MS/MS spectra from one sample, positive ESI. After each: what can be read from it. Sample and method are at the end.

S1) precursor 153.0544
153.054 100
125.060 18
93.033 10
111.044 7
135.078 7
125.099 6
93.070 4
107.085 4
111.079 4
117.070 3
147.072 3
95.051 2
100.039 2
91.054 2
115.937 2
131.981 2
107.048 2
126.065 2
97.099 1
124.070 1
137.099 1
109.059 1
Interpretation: Ion C8H9O3+, likely [M+H]+ of C8H8O3; structure open. A better scan would help confirm this. It comes off at 149 s.
Peak formulas, by exact mass: 153.054 precursor; 125.060 C7H9O2+; 111.044 C6H7O2+; 107.048 C7H7O+; 93.033 C6H5O+; 91.054 C7H7+
Structure candidates for C8H8O3 [M+H]+, most likely first: 19% 3-Hydroxyphenylacetic acid, O=C(O)Cc1cccc(O)c1; 5% Vanillin, COc1cc(C=O)ccc1O; 4% 5-methoxy-3-methylcyclohexa-3,5-diene-1,2-dione, COC1=CC(=O)C(=O)C(C)=C1; 72% none of these

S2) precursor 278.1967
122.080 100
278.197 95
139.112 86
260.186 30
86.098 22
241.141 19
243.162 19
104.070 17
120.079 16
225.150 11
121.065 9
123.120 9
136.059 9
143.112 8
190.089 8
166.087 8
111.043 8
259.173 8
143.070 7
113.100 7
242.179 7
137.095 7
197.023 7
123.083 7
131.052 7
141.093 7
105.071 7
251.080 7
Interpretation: Losses from the precursor: H2O to 260.186. Tentative formulas, best first: C13H28NO5+ 0.85. Top candidate: [M+H]+ of C13H27NO5. Under C13H28NO5+: assigned ions: 260.186 C13H26NO4+, 143.070 C7H11O3+, 139.112 C9H15O+, 137.095 C9H13O+, 136.059 C4H10NO4+, 122.080 C4H12NO3+, 121.065 C8H9O+, 120.079 C8H10N+, 111.043 C6H7O2+, 104.070 C4H10NO2+. It comes off at 162 s.

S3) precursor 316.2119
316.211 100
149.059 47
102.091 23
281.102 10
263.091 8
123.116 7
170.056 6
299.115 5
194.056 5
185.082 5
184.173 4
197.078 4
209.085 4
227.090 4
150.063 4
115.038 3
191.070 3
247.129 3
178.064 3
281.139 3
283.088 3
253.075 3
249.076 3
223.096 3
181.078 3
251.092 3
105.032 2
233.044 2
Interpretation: Tentative composition C16H30NO5+. A better scan would help confirm this. It comes off at 136 s.
Peak formulas, by exact mass: 316.211 precursor; 170.056 C8H10O4+•; 149.059 C9H9O2+; 123.116 C9H15+; 115.038 C5H7O3+; 102.091 C5H12NO+
Structure candidates for C16H26O5 [M+NH4]+, most likely first: 11% 13,14-dihydro-15-keto-tetranor Prostaglandin D2, CCCCCC(=O)CCC1C(=O)CC(O)C1CCC(=O)O; 8% CCCCCC(=O)CCC1C(O)CC(=O)C1CCC(=O)O; 81% none of these

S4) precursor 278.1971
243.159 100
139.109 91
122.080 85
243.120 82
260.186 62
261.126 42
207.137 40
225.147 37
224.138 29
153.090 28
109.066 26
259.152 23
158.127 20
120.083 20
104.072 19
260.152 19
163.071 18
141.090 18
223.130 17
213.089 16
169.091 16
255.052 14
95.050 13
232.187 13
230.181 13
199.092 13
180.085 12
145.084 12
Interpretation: Losses from the precursor: H2O to 260.186, H2O + NH3 to 243.159. By mass alone: 158.127 C7H16N3O+. It comes off at 152 s.

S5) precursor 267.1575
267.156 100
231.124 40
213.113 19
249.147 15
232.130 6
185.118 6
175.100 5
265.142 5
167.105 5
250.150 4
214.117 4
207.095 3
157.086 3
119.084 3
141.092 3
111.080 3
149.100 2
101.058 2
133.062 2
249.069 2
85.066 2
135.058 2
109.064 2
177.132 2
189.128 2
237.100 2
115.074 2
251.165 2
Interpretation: Losses from the precursor: H2O to 249.147. By mass alone: 141.092 C8H13O2+. It comes off at 162 s.

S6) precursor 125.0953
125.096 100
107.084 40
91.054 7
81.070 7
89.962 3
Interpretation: Ion C8H13O+, likely [M+H]+ of C8H12O; structure open. It comes off at 147 s.
Peak formulas, by exact mass: 125.096 precursor; 107.084 C8H11+; 91.054 C7H7+; 81.070 C6H9+
Structure candidates for C8H12O [M+H]+, most likely first: 28% bicyclo[2.2.2]octan-2-one, O=C1CC2CCC1CC2; 72% none of these

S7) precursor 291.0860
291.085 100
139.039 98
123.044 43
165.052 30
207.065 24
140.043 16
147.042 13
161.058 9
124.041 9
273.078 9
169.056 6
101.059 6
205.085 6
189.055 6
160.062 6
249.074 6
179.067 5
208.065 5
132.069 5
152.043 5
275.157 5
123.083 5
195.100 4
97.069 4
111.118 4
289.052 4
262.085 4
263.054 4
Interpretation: [M+H]+ of C15H14O6; a weak lead is epicatechin, Oc1cc(O)c2c(c1)OC(c1ccc(O)c(O)c1)C(O)C2 or something close to it. A better scan would help confirm this. It comes off at 121 s.
Peak formulas, by exact mass: 291.085 precursor; 263.054 C13H11O6+; 249.074 C13H13O5+; 207.065 C11H11O4+; 205.085 C12H13O3+; 189.055 C11H9O3+; 139.039 C7H7O3+; 123.044 C7H7O2+; 101.059 C5H9O2+
Structure candidates for C15H14O6 [M+H]+, most likely first: 31% epicatechin, Oc1cc(O)c2c(c1)OC(c1ccc(O)c(O)c1)C(O)C2; 7% 2-(2,3-dihydroxyphenyl)-3,4-dihydro-2H-chromene-3,5,7-triol, Oc1cc(O)c2c(c1)OC(c1cccc(O)c1O)C(O)C2; 62% none of these

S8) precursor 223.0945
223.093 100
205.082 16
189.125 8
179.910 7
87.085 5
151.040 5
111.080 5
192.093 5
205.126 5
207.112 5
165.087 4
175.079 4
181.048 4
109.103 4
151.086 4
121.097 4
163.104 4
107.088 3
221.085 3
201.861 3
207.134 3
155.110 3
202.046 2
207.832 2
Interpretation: Tentative composition C10H16NaO4+. A better scan would help confirm this. It comes off at 129 s.

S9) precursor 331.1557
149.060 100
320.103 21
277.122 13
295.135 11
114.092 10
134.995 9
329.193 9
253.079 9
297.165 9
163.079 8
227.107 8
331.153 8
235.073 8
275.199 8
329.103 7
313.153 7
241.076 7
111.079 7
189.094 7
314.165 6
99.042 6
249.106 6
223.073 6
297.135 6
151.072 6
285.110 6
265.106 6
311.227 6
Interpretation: Tentative composition C19H23O5+. A better scan would help confirm this. It comes off at 170 s.
Peak formulas, by exact mass: 331.153 precursor; 285.110 C17H17O4+; 277.122 C19H17O2+; 265.106 C14H17O5+; 227.107 C15H15O2+; 149.060 C9H9O2+

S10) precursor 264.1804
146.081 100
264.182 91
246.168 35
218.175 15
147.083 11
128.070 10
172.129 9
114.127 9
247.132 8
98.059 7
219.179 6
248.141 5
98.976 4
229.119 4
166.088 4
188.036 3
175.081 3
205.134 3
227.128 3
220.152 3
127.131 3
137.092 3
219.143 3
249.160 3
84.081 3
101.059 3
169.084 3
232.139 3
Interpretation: Ion C12H26NO5+, likely [M+H]+ of C12H25NO5; structure open. It comes off at 129 s.
Peak formulas, by exact mass: 264.182 precursor; 246.168 C12H24NO4+; 218.175 C11H24NO3+; 146.081 C6H12NO3+; 128.070 C6H10NO2+; 114.127 C7H16N+; 98.059 C5H8NO+

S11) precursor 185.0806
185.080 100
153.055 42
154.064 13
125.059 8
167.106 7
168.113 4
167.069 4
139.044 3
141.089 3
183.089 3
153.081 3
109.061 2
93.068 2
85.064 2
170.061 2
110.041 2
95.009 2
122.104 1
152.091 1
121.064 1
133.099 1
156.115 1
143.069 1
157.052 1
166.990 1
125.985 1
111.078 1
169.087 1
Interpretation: [M+H]+ of C9H12O4, probably 3,4,5-Trimethoxyphenol, COc1cc(O)cc(OC)c1OC. A better scan would help confirm this. It comes off at 133 s.
Peak formulas, by exact mass: 185.080 precursor; 167.069 C9H11O3+; 153.055 C8H9O3+; 125.059 C7H9O2+; 85.064 C5H9O+
Structure candidates for C9H12O4 [M+H]+, most likely first: 71% 3,4,5-Trimethoxyphenol, COc1cc(O)cc(OC)c1OC; 5% 2,4,6-Trimethoxyphenol, COc1cc(OC)c(O)c(OC)c1; 4% 2,3,5-trimethoxyphenol, COc1cc(O)c(OC)c(OC)c1; 4% 2,4,5-trimethoxyphenol, COc1cc(OC)c(OC)cc1O; 16% none of these

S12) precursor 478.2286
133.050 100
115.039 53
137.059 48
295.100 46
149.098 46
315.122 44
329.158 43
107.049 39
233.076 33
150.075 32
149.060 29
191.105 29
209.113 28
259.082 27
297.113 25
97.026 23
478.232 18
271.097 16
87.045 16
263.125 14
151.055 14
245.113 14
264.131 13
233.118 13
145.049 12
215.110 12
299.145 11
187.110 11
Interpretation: [M+NH4]+ of C21H32O11; probably CC(CCc1ccc(O)cc1)OC1OC(COC2OCC(O)(CO)C2O)C(O)C(O)C1O or a near isomer. Likely class: Fatty Acyls. It comes off at 161 s.
Peak formulas, by exact mass: 478.232 precursor; 329.158 C16H25O7+; 315.122 C18H19O5+; 295.100 C11H19O9+; 259.082 C11H15O7+; 233.118 C14H17O3+; 187.110 C13H15O+; 149.060 C9H9O2+; 145.049 C6H9O4+; 137.059 C8H9O2+; 133.050 C5H9O4+; 115.039 C5H7O3+; 107.049 C7H7O+
Structure candidates for C21H32O11 [M+NH4]+, most likely first: 18% CC(CCc1ccc(O)cc1)OC1OC(COC2OCC(O)(CO)C2O)C(O)C(O)C1O; 7% CC(CCc1ccc(O)cc1)OC1OC(COC2OC(CO)C(O)C2O)C(O)C(O)C1O; 7% CC(O)CCc1ccc(OC2OC(COC3OC(CO)C(O)C3O)C(O)C(O)C2O)cc1; 6% CC(CCc1ccc(O)cc1)OC1OC(COC2OCC(O)C(O)C2O)C(O)C(O)C1O; 3% CC(CCc1cccc(O)c1)OC1OC(COC2OCC(O)(CO)C2O)C(O)C(O)C1O (in silico); 59% none of these

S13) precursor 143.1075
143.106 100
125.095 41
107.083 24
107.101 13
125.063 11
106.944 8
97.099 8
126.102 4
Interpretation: Tentative composition C8H15O2+. A better scan would help confirm this. It comes off at 123 s.

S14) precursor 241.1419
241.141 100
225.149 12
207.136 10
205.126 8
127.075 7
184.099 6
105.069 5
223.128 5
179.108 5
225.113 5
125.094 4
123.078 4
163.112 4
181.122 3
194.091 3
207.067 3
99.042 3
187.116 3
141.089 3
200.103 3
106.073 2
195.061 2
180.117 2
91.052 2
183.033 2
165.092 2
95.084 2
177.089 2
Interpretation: Tentative composition C13H21O4+. A better scan would help confirm this. It comes off at 147 s.

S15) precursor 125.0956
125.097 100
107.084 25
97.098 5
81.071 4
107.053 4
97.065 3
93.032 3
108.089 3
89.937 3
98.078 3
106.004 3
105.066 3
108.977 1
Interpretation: Composition C8H13O+; not identified further. A better scan would help confirm this. It comes off at 149 s.

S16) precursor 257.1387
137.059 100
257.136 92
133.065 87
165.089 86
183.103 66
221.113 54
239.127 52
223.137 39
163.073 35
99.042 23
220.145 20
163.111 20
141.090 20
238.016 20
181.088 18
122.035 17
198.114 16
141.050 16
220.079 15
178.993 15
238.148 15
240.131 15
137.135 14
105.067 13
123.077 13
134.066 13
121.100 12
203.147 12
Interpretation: Tentative composition C13H21O5+. It comes off at 150 s.

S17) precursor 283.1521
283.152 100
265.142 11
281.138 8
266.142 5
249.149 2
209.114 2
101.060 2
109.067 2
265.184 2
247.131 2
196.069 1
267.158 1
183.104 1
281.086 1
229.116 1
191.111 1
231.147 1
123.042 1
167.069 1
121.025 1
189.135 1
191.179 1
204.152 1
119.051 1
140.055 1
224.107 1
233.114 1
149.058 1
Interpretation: Tentative composition C15H23O5+. A better scan would help confirm this. It comes off at 151 s.

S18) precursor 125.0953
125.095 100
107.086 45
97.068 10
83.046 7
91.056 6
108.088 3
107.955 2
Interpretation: Composition C8H13O+; not identified further. A better scan would help confirm this. It comes off at 150 s.
Peak formulas, by exact mass: 125.095 precursor; 107.086 C8H11+

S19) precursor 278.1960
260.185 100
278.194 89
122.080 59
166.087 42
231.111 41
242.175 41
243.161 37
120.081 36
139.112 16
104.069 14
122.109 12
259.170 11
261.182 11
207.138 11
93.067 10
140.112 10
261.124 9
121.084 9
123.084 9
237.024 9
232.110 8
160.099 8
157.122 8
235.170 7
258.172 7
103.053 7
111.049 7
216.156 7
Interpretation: Tentative composition C13H28NO5+. It comes off at 158 s.

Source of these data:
Study organism: Homo sapiens
Mass spectrometer: maXis
Preparation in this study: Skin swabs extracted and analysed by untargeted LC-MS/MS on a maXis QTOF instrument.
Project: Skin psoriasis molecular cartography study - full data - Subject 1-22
